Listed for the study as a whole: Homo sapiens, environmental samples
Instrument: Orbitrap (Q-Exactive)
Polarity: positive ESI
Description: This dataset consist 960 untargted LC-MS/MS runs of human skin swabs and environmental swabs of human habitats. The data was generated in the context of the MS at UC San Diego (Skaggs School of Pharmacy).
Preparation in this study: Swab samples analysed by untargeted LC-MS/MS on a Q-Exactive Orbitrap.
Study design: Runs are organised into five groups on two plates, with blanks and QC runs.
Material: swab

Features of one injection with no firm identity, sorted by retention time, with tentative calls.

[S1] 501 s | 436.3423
strong (>30%): 149.0233 [C8H5O3+]
medium (5-30%): 150.0286 167.0362
weak (<5%): 75.0115 140.0878 188.0150 260.9553
Interpretation: Ion C26H46NO4+, likely [M+NH4]+ of C26H42O4; structure open. Class: Benzene and substituted derivatives. Estimated probability 0.84.
Ranked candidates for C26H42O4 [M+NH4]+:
- Dinonyl phthalate, CCCCCCCCCOC(=O)c1ccccc1C(=O)OCCCCCCCCC 0.10
- dinonan-2-yl benzene-1,3-dicarboxylate, CCCCCCCC(C)OC(=O)c1cccc(C(=O)OC(C)CCCCCCC)c1 0.03
- Di(2,6-dimethyl-4-heptyl) phthalate, CC(C)CC(CC(C)C)OC(=O)c1ccccc1C(=O)OC(CC(C)C)CC(C)C 0.03
- something else 0.84

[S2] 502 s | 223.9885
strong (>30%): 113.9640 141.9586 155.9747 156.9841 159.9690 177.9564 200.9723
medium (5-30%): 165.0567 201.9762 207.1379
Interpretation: Likely inorganic or metal-containing ion. Estimated probability 0.80.

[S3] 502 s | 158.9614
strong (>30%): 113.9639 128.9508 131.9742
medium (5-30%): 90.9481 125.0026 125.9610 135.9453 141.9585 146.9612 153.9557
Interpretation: Likely inorganic or metal-containing ion. Estimated probability 0.80.

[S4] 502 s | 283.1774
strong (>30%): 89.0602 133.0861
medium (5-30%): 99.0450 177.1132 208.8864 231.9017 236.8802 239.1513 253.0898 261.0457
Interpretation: Ranked ion formulas (unconfirmed): C13H23N4O3+ (44% of fragment height). By mass alone: 89.0602 C4H9O2+. Often a marker: 89.0602 (polyethylene glycol unit); isomers are possible.

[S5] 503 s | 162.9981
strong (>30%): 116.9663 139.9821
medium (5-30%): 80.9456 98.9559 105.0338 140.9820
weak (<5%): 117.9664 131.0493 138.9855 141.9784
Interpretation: Likely inorganic or metal-containing ion. Estimated probability 0.80.

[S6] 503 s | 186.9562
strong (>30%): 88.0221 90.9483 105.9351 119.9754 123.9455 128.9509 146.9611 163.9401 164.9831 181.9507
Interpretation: Likely inorganic or metal-containing ion. Estimated probability 0.80.

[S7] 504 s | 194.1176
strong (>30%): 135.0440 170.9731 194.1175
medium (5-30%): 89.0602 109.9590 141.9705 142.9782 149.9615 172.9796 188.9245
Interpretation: Composition C11H16NO2+; not identified further.

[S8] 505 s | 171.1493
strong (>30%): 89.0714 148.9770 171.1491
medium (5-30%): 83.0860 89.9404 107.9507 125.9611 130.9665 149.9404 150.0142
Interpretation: Tentative composition C9H19N2O+. The call may need more than this one scan. Much of the strong signal is not assigned to this ion.

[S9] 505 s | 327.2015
strong (>30%): 89.0602 [C4H9O2+] 133.0860 [C6H13O3+] 264.8721
medium (5-30%): 177.1144 208.8849 226.8959 236.8810 254.8903 282.8875 283.1798
Interpretation: Tentatively heptaethylene glycol, OCCOCCOCCOCCOCCOCCOCCO (C14H30O8, [M+H]+). Class: Organooxygen compounds. Estimated probability 0.52.
Ranked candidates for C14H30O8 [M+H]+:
- heptaethylene glycol, OCCOCCOCCOCCOCCOCCOCCO 0.52
- something else 0.48

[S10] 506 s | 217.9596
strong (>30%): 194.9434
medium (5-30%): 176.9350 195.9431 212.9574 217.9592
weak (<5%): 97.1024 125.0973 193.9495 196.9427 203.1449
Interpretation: Likely inorganic or metal-containing ion. Estimated probability 0.80.

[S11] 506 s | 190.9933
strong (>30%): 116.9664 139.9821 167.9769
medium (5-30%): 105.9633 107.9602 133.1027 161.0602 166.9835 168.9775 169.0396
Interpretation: Likely inorganic or metal-containing ion. Estimated probability 0.80.

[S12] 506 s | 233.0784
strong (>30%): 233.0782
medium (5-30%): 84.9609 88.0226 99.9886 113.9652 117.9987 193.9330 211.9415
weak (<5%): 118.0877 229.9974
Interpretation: Likely inorganic or metal-containing ion. This scan alone may not settle the call. Estimated probability 0.78.

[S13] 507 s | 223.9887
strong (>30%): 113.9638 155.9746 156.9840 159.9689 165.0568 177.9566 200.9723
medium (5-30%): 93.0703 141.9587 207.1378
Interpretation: Likely inorganic or metal-containing ion. Estimated probability 0.80.

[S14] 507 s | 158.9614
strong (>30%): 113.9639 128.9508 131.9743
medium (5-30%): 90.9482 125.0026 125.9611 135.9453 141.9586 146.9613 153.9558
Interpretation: Likely inorganic or metal-containing ion. Estimated probability 0.80.

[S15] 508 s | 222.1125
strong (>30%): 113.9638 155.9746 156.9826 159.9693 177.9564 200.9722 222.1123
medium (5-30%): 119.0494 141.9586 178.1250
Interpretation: Tentative composition C12H16NO3+. This scan alone may not settle the call. Much of the strong signal is not assigned to this ion.
